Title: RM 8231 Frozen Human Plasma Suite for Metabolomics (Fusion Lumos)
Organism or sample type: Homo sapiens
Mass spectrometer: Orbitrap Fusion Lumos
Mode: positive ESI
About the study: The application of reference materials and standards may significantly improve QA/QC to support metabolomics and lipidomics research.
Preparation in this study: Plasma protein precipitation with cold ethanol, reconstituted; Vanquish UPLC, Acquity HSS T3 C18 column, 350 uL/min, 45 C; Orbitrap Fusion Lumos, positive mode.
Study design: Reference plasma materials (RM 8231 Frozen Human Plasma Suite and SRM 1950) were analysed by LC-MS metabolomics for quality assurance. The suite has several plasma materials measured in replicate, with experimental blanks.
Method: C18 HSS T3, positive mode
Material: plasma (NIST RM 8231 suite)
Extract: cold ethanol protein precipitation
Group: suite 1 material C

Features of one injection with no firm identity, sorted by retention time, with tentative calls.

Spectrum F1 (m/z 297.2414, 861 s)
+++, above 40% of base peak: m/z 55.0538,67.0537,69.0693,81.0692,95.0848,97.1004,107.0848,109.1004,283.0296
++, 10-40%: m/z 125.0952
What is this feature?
Tentatively the lipid FA 18:1;O2 (C18H34O4, [M+H-H2O]+). (p = 0.53).
Annotated peaks: 55.0538 = C4H7+ | 67.0537 = C5H7+ | 69.0693 = C5H9+ | 81.0692 = C6H9+ | 95.0848 = C7H11+ | 97.1004 = C7H13+ | 107.0848 = C8H11+ | 109.1004 = C8H13+ | 125.0952 = C8H13O+

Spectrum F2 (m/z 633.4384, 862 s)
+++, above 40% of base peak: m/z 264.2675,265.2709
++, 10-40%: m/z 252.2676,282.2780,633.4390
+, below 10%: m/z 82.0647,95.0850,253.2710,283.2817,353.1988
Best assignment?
Low-mass fragments fit 95.0850 C7H11+, 82.0647 C5H8N+. Formula: undetermined. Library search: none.

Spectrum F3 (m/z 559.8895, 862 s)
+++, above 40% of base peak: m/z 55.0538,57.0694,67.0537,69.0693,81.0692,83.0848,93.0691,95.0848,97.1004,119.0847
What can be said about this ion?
Low-mass fragments fit 119.0847 C9H11+, 97.1004 C7H13+, 95.0848 C7H11+, 93.0691 C7H9+, 83.0848 C6H11+, 81.0692 C6H9+, 69.0693 C5H9+, 67.0537 C5H7+, 57.0694 C4H9+, 55.0538 C4H7+. Formula: undetermined. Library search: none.

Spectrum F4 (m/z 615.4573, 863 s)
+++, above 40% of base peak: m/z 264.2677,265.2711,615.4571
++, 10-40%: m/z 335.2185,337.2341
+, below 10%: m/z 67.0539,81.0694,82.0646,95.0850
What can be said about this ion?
Best ion formula, uncertain: C36H64NaO6+. A better scan would help confirm this.

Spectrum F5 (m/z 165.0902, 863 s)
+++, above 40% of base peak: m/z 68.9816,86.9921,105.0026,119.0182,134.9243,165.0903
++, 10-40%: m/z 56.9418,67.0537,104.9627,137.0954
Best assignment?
Best ion formula, uncertain: C10H13O2+. A better scan would help confirm this. Some main peaks are unassigned, so the spectrum may be mixed.

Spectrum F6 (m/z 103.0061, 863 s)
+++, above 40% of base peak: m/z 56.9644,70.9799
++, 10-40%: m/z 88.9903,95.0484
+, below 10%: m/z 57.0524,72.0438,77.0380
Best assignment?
Reads as calcium adduct ion (CaC2H7O2+). (p = 0.65)

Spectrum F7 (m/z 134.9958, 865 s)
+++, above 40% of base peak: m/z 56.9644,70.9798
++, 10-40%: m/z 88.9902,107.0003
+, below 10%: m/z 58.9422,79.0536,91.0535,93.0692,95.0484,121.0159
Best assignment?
Reads as calcium adduct ion (CaC2H7O4+). (p = 0.93)

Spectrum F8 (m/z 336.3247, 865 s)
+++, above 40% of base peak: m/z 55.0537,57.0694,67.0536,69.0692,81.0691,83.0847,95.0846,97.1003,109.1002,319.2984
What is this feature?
Tentatively the lipid FA 22:2 amide (C22H41NO, [M+H]+). (p = 0.61).
Annotated peaks: 55.0537 = C4H7+ | 57.0694 = C4H9+ | 67.0536 = C5H7+ | 69.0692 = C5H9+ | 81.0691 = C6H9+ | 83.0847 = C6H11+ | 95.0846 = C7H11+ | 97.1003 = C7H13+ | 109.1002 = C8H13+ | 319.2984 = C22H39O+ (NH3 lost)

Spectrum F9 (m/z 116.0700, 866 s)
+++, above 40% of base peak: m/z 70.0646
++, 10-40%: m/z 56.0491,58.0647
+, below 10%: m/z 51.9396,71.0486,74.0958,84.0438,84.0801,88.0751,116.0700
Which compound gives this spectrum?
Tentatively Proline, O=C(O)C1CCCN1 (C5H9NO2, [M+H]+). Likely class: Carboxylic acids and derivatives. (p = 0.69).
Annotated peaks: 56.0491 = C3H6N+ (C2H4O2 lost) | 58.0647 = C3H8N+ (C2H2O2 lost) | 70.0646 = C4H8N+ (CH2O2 lost) | 71.0486 = C4H7O+ (CH3NO lost) | 84.0438 = C4H6NO+ (CH4O lost) | 88.0751 = C4H10NO+ (CO lost) | 116.0700 = C5H10NO2+ (precursor)
Chance of each structure for C5H9NO2 [M+H]+: 0.69 Proline, O=C(O)C1CCCN1 | 0.31 not listed

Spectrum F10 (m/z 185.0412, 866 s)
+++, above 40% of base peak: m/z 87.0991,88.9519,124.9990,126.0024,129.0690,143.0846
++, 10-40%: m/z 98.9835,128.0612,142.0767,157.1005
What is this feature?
Best ion formula, uncertain: C6H10NaO5+. May be an in-source fragment. Some main peaks are unassigned, so the spectrum may be mixed.

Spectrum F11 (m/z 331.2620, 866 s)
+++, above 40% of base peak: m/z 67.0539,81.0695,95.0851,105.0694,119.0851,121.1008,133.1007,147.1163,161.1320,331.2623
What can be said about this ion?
Tentatively the lipid FA 22:4;O (C22H36O3, [M+H-H2O]+). (p = 0.81).
Annotated peaks: 67.0539 = C5H7+ | 81.0695 = C6H9+ | 95.0851 = C7H11+ | 105.0694 = C8H9+ | 119.0851 = C9H11+ | 121.1008 = C9H13+ | 133.1007 = C10H13+ | 147.1163 = C11H15+ | 161.1320 = C12H17+ | 331.2623 = C22H35O2+ (precursor)

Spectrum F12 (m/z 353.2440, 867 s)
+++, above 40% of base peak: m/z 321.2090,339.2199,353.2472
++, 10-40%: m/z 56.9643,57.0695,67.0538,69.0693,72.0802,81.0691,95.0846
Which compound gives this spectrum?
Composition C22H34NaO2+; not identified further. This ion alone may not settle the call. Some main peaks are unassigned, so the spectrum may be mixed.

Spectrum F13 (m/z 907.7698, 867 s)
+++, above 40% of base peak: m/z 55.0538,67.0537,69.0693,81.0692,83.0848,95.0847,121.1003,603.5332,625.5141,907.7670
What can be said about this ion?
Low-mass fragments fit 121.1003 C9H13+, 95.0847 C7H11+, 83.0848 C6H11+, 81.0692 C6H9+, 69.0693 C5H9+, 67.0537 C5H7+, 55.0538 C4H7+. Formula: undetermined. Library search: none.

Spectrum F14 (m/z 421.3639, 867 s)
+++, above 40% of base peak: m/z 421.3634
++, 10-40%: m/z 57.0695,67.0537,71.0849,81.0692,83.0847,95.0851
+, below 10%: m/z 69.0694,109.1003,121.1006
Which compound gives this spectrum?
Low-mass fragments fit 121.1006 C9H13+, 109.1003 C8H13+, 95.0851 C7H11+, 83.0847 C6H11+, 81.0692 C6H9+, 71.0849 C5H11+, 69.0694 C5H9+, 67.0537 C5H7+, 57.0695 C4H9+. Formula: undetermined. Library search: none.

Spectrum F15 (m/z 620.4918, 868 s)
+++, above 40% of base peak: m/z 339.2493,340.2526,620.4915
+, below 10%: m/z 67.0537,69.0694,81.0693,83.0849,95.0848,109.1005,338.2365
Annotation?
Best ion formula, uncertain: C36H68NaO6+. The selected precursor is its M+1 isotope peak.

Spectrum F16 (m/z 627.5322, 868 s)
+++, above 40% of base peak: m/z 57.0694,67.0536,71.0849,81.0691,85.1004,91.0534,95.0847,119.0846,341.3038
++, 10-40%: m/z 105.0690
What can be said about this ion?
Best ion formula, uncertain: C41H71O4+. (p = 0.51).
Annotated peaks: 57.0694 = C4H9+ | 67.0536 = C5H7+ | 71.0849 = C5H11+ | 81.0691 = C6H9+ | 85.1004 = C6H13+ | 91.0534 = C7H7+ | 95.0847 = C7H11+ | 105.0690 = C8H9+ | 119.0846 = C9H11+ | 341.3038 = C21H41O3+

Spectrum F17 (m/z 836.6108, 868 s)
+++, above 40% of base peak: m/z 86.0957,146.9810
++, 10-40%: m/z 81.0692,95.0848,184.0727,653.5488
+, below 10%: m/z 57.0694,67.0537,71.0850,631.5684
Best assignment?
C46H88NNaO8P+; most likely C46H88NO8P as [M+Na]+. No structure assigned. Likely class: Glycerophospholipids. (p = 0.85).
Annotated peaks: 57.0694 = C4H9+ | 67.0537 = C5H7+ | 71.0850 = C5H11+ | 81.0692 = C6H9+ | 86.0957 = C5H12N+ | 95.0848 = C7H11+ | 146.9810 = C2H5NaO4P+

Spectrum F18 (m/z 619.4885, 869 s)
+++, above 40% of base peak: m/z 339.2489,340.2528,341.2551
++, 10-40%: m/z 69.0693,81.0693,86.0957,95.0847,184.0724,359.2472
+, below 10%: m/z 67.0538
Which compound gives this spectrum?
Low-mass fragments fit 95.0847 C7H11+, 86.0957 C5H12N+, 81.0693 C6H9+, 69.0693 C5H9+, 67.0538 C5H7+. Formula: undetermined. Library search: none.

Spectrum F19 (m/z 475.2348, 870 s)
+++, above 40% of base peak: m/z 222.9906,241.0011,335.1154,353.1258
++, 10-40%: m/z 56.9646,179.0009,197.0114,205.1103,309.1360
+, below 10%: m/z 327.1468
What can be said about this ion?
Formula: undetermined. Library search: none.

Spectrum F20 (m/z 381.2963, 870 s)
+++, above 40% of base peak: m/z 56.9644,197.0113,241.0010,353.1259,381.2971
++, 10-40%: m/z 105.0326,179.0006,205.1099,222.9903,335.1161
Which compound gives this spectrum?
Composition C21H42NaO4+; not identified further. This ion alone may not settle the call. Some main peaks are unassigned, so the spectrum may be mixed.

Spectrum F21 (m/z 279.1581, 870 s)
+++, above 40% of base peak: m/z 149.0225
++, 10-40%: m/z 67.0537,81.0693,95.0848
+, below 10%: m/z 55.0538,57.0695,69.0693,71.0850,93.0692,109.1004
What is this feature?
C16H23O4+; most likely C16H22O4 as [M+H]+. No structure assigned. Likely class: Benzene and substituted derivatives. (p = 0.96).
Annotated peaks: 57.0695 = C4H9+ | 67.0537 = C5H7+ | 69.0693 = C5H9+ | 71.0850 = C5H11+ | 81.0693 = C6H9+ | 93.0692 = C7H9+ | 95.0848 = C7H11+ | 109.1004 = C8H13+ | 149.0225 = C8H5O3+
Chance of each structure for C16H22O4 [M+H]+: 0.30 Dibutyl phthalate, CCCCOC(=O)c1ccccc1C(=O)OCCCC | 0.08 Diisobutyl phthalate, CC(C)COC(=O)c1ccccc1C(=O)OCC(C)C | 0.62 not listed

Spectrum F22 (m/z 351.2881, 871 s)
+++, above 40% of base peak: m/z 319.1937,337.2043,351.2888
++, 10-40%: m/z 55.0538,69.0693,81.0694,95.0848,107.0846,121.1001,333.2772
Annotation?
Composition C22H39O3+; not identified further. (p = 0.98).
Annotated peaks: 55.0538 = C4H7+ | 69.0693 = C5H9+ | 81.0694 = C6H9+ | 95.0848 = C7H11+ | 107.0846 = C8H11+ | 121.1001 = C9H13+ | 333.2772 = C22H37O2+ (H2O lost) | 351.2888 = C22H39O3+ (precursor)
Chance of each structure for C22H38O3 [M+H]+: 0.30 3,4-Dimethyl-5-pentyl-2-furanundecanoic acid, CCCCCc1oc(CCCCCCCCCCC(=O)O)c(C)c1C | 0.70 not listed

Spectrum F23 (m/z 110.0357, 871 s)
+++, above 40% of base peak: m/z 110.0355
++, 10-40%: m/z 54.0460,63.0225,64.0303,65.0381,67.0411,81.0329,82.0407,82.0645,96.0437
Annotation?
Losses from the precursor: CO to 82.0407, CH2O2 to 64.0303. Low-mass fragments fit 81.0329 C5H5O+, 65.0381 C5H5+, 63.0225 C5H3+. Formula: undetermined. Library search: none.

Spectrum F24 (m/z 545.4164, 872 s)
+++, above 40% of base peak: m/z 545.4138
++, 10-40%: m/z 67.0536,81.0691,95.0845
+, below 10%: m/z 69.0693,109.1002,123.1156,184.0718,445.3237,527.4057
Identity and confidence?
Low-mass fragments fit 123.1156 C9H15+, 109.1002 C8H13+, 95.0845 C7H11+, 81.0691 C6H9+, 69.0693 C5H9+, 67.0536 C5H7+. Formula: undetermined. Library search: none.

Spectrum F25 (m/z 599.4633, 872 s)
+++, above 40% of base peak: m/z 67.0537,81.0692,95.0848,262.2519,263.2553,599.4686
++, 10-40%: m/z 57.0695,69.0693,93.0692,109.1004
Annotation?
Low-mass fragments fit 109.1004 C8H13+, 95.0848 C7H11+, 93.0692 C7H9+, 81.0692 C6H9+, 69.0693 C5H9+, 67.0537 C5H7+, 57.0695 C4H9+. Formula: undetermined. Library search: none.

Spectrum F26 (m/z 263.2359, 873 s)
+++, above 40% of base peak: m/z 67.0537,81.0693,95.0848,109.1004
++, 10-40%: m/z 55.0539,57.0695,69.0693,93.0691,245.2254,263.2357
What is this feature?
Composition C18H31O+; not identified further. Likely class: Fatty Acyls. (p = 1.00).
Annotated peaks: 55.0539 = C4H7+ | 57.0695 = C4H9+ | 67.0537 = C5H7+ | 69.0693 = C5H9+ | 81.0693 = C6H9+ | 93.0691 = C7H9+ | 95.0848 = C7H11+ | 109.1004 = C8H13+ | 245.2254 = C18H29+ (H2O lost) | 263.2357 = C18H31O+ (precursor)

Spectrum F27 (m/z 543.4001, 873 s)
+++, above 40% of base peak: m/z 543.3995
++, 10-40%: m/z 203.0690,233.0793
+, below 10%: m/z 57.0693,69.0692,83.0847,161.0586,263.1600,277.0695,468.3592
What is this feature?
Low-mass fragments fit 83.0847 C6H11+, 69.0692 C5H9+, 57.0693 C4H9+. Ranked ion formulas (unconfirmed): C32H56NaO5+ (81% of fragment height). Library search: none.

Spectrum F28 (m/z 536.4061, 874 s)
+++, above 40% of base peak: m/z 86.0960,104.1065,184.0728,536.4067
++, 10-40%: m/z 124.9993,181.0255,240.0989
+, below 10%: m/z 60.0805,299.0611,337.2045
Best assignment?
Tentatively the lipid LPC O-20:1 (C28H58NO6P, [M+H]+). (p = 0.56).
Annotated peaks: 60.0805 = C3H10N+ | 86.0960 = C5H12N+ | 104.1065 = C5H14NO+ | 124.9993 = C2H6O4P+ | 181.0255 = C5H10O5P+ | 184.0728 = C5H15NO4P+ | 536.4067 = C28H59NO6P+ (precursor)

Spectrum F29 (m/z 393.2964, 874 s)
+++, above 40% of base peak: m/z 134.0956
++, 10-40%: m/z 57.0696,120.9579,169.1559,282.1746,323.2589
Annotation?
Composition C22H42NaO4+; not identified further. This ion alone may not settle the call. Some main peaks are unassigned, so the spectrum may be mixed.

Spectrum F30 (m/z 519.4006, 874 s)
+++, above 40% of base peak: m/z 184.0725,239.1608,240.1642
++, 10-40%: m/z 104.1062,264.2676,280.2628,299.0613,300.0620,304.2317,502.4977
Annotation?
Reads as siloxane background ion. A better scan would help confirm this. (p = 0.93)

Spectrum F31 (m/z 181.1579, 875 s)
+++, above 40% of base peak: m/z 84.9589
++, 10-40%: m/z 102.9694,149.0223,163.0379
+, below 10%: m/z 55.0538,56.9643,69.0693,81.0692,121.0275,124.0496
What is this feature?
Best ion formula, uncertain: C12H21O+. This ion alone may not settle the call. Some main peaks are unassigned, so the spectrum may be mixed.

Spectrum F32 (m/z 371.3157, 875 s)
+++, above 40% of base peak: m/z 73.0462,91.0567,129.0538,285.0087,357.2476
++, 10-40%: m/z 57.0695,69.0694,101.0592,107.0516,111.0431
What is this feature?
Composition C22H43O4+; not identified further. Some main peaks are unassigned, so the spectrum may be mixed.

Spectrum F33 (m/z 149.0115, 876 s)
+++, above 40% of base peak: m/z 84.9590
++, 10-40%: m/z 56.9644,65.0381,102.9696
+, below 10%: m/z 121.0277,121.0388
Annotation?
Reads as calcium adduct ion (CaC3H9O4+). A better scan would help confirm this. (p = 0.94)

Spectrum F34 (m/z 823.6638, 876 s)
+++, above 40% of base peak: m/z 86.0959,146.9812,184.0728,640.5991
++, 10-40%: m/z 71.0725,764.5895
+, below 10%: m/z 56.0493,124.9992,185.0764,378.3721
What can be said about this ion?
Best ion formula, uncertain: C46H93N2NaO6P+. (p = 0.58).
Annotated peaks: 56.0493 = C3H6N+ | 86.0959 = C5H12N+ | 146.9812 = C2H5NaO4P+ | 640.5991 = C43H78NO2+ | 764.5895 = C43H84NNaO6P+ (C3H9N lost)
